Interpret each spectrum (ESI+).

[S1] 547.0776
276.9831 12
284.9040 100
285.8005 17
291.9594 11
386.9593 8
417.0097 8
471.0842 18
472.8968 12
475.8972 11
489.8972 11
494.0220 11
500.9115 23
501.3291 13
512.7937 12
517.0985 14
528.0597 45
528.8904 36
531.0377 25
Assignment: Reads as inorganic or metal-containing ion. Confidence 0.65. It comes off at 218 s.

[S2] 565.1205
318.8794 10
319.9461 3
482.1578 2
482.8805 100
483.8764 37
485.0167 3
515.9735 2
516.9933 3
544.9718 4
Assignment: Reads as inorganic or metal-containing ion. Confidence 0.65. It comes off at 401 s.

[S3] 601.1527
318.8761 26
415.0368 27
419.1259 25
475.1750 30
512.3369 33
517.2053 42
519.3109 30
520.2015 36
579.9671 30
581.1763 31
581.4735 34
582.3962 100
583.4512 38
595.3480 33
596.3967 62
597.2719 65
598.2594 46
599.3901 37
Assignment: Ion formula probably C27H30NaO14+. Some main peaks are unassigned, so the spectrum may be mixed. It comes off at 850 s.

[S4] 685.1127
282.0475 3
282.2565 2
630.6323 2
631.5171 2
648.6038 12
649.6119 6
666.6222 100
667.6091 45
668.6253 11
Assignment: Reads as inorganic or metal-containing ion. Confidence 0.65. It comes off at 1038 s.

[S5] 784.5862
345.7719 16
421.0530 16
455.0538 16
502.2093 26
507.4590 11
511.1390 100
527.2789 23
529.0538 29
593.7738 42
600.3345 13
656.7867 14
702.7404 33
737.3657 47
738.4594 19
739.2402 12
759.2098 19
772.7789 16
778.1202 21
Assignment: Ion formula probably C44H83NO8P+. Some main peaks are unassigned, so the spectrum may be mixed. It comes off at 1063 s.

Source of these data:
Sample origin: Fungi
Mass spectrometer: amaZon X
Study design: Crude extracts of many fungal strains isolated from plant root endosphere were profiled by UPLC-ESI-MS/MS for chemotaxonomy. Each run is a different strain in pure culture.
Preparation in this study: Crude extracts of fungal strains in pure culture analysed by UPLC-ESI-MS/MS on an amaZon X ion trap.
Material: crude extract of pure fungal culture
Setting: root endosphere isolate
Method: UPLC-ESI-MS/MS, amaZon X
Study: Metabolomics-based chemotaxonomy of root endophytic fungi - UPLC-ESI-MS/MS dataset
Keywords: Endophytes, Fungi
